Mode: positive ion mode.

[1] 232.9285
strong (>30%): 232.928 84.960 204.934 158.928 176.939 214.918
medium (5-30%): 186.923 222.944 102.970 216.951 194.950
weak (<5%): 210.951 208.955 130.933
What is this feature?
Reads as inorganic or metal-containing ion. Confidence 0.80. Retention time: 0.2 min.

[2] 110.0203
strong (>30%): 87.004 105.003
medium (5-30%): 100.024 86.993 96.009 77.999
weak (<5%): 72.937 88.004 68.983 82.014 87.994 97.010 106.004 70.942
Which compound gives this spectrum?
Reads as magnesium adduct ion (MgC2H4N3O+). Confidence 0.65. Retention time: 0.1 min.

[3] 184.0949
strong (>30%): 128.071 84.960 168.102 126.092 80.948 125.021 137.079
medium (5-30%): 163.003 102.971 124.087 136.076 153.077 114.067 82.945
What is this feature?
Ion formula C7H15NNaO3+; adduct and structure open. This ion alone may not settle the call. Retention time: 0.2 min.

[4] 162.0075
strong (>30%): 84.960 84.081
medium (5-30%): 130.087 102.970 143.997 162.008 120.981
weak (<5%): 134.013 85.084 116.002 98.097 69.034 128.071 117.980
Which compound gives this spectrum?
Reads as calcium adduct ion (CaC3H8NO4+). Confidence 0.68. Retention time: 0.2 min.

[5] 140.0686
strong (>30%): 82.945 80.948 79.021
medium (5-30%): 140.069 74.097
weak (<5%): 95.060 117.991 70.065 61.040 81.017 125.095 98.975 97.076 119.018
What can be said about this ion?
Reads as inorganic or metal-containing ion. A better scan would help confirm this. Confidence 0.78. Retention time: 0.2 min.

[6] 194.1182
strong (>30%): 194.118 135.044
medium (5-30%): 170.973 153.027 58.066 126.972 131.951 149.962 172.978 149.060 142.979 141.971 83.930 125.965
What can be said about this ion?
C11H16NO2+; most likely C11H15NO2 as [M+H]+. No structure assigned. Retention time: 0.0 min.

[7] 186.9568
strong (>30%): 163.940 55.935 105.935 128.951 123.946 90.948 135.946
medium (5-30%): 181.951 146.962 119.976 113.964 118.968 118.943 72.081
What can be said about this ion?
Reads as inorganic or metal-containing ion. Confidence 0.80. Retention time: 0.1 min.

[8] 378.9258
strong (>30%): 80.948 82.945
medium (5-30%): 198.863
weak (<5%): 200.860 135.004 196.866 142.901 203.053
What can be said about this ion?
Reads as inorganic or metal-containing ion. Confidence 0.80. Retention time: 0.3 min.

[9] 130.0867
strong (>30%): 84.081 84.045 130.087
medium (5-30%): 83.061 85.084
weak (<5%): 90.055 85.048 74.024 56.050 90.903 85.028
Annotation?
[M+H]+ of C6H11NO2; best candidate, uncertain: Pipecolic acid, O=C(O)C1CCCCN1. Confidence 0.69. Retention time: 0.3 min.
Candidates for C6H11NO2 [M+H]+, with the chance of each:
  0.69 Pipecolic acid, O=C(O)C1CCCCN1
  0.31 other
Fragment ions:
  84.045 = C4H6NO+
  84.081 = C5H10N+
  130.087 = C6H12NO2+ (precursor)

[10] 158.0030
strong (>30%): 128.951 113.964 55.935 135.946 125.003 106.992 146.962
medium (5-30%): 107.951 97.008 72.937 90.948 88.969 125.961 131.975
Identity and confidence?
Reads as inorganic or metal-containing ion. Confidence 0.80. Retention time: 0.1 min.

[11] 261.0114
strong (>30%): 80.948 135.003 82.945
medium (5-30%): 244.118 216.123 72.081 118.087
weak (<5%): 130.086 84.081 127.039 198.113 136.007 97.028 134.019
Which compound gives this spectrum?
Losses from the precursor: C6H12O6 to 80.948. Retention time: 0.3 min.

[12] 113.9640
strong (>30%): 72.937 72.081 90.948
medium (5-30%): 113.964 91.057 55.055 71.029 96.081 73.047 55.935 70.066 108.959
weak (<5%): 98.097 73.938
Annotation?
Reads as iron adduct ion (FeC2H4NO+). A better scan would help confirm this. Confidence 0.95. Retention time: 0.1 min.

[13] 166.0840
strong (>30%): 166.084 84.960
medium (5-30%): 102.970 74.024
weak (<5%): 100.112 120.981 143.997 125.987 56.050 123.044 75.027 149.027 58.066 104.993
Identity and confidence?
Ion formula C7H13NNaO2+; adduct and structure open. This ion alone may not settle the call. Retention time: 0.3 min.

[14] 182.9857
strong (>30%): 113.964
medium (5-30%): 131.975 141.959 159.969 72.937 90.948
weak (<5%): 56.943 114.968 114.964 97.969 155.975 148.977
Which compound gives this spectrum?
Reads as inorganic or metal-containing ion. Confidence 0.80. Retention time: 0.1 min.

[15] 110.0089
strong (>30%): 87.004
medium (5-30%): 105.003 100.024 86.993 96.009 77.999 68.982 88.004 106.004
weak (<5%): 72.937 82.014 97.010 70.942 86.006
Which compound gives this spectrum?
Reads as magnesium adduct ion (MgC3H4NO2+). Confidence 0.94. Retention time: 0.1 min.

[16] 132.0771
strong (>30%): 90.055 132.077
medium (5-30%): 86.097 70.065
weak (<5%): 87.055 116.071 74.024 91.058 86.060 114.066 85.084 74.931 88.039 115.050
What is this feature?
[M+H]+ of C4H9N3O2, probably Creatine, CN(CC(=O)O)C(=N)N. Confidence 0.89. Retention time: 0.3 min.
Candidates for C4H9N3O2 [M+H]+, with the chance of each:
  0.89 Creatine, CN(CC(=O)O)C(=N)N
  0.11 other
Fragment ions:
  87.055 = C3H7N2O+
  90.055 = C3H8NO2+
  132.077 = C4H10N3O2+ (precursor)

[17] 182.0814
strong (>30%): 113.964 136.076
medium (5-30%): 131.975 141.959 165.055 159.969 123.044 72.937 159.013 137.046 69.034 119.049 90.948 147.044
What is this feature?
Ion formula C9H12NO3+; adduct and structure open. Some main peaks are unassigned, so the spectrum may be mixed. Retention time: 0.3 min.

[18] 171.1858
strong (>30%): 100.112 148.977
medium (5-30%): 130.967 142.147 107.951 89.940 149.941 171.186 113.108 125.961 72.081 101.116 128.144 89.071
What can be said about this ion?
C10H23N2+; most likely C10H22N2 as [M+H]+. No structure assigned. Confidence 0.87. Retention time: 0.1 min.
Candidates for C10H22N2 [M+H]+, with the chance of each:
  0.17 N,N,N',N'-tetraethylethene-1,2-diamine, CCN(C=CN(CC)CC)CC
  0.83 other
Fragment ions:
  72.081 = C4H10N+
  100.112 = C6H14N+
  113.108 = C6H13N2+
  128.144 = C8H18N+
  171.186 = C10H23N2+ (precursor)

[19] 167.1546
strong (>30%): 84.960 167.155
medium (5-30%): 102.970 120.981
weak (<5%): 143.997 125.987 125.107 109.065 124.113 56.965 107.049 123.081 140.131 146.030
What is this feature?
Ion formula probably C10H19N2+. This spectrum alone may not be enough to confirm it. Some main peaks are unassigned, so the spectrum may be mixed. Retention time: 0.1 min.

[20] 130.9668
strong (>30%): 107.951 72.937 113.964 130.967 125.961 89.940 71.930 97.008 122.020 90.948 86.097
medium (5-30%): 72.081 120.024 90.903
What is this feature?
Reads as iron adduct ion (FeC2H5NO2+). Confidence 0.97. Retention time: 0.1 min.

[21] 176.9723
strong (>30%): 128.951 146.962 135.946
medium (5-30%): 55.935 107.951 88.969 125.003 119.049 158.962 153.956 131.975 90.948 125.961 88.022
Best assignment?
Reads as inorganic or metal-containing ion. Confidence 0.80. Retention time: 0.1 min.

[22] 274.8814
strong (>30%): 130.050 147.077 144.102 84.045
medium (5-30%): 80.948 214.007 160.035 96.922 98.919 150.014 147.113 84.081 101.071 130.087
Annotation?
Not annotated. Retention time: 0.3 min.

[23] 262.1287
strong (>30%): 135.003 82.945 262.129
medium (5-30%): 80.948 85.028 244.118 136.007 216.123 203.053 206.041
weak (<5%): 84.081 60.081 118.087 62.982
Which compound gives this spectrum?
Ion formula C11H20NO6+; adduct and structure open. A better scan would help confirm this. Some main peaks are unassigned, so the spectrum may be mixed. Retention time: 0.3 min.

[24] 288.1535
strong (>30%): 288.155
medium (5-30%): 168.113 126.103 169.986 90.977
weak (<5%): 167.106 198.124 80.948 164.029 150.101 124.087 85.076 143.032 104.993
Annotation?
Low-mass fragments fit 168.113 C8H14N3O+, 126.103 C6H12N3+, 124.087 C6H10N3+, 85.076 C4H9N2+. Retention time: 0.2 min.

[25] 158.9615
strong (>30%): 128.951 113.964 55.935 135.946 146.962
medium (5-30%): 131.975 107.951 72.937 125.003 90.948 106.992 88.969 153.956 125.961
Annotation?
Reads as inorganic or metal-containing ion. Confidence 0.80. Retention time: 0.1 min.

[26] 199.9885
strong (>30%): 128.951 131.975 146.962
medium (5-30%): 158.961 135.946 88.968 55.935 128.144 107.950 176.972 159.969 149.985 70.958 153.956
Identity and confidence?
Reads as inorganic or metal-containing ion. Confidence 0.80. Retention time: 0.1 min.

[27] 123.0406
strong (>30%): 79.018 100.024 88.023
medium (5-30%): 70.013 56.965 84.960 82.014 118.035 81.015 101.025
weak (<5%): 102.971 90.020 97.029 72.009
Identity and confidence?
Reads as magnesium adduct ion (MgC4H7N2O+). A better scan would help confirm this. Confidence 0.85. Retention time: 0.2 min.

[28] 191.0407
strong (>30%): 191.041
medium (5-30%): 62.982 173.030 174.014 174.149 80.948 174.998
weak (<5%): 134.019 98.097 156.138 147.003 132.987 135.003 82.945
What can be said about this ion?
Losses from the precursor: NH3 to 174.014, H2O to 173.030. Retention time: 0.3 min.

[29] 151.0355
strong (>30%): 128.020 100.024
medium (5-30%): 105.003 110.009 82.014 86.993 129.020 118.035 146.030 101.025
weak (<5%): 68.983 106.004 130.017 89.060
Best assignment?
Reads as magnesium adduct ion (MgC5H7N2O2+). Confidence 0.79. Retention time: 0.1 min.
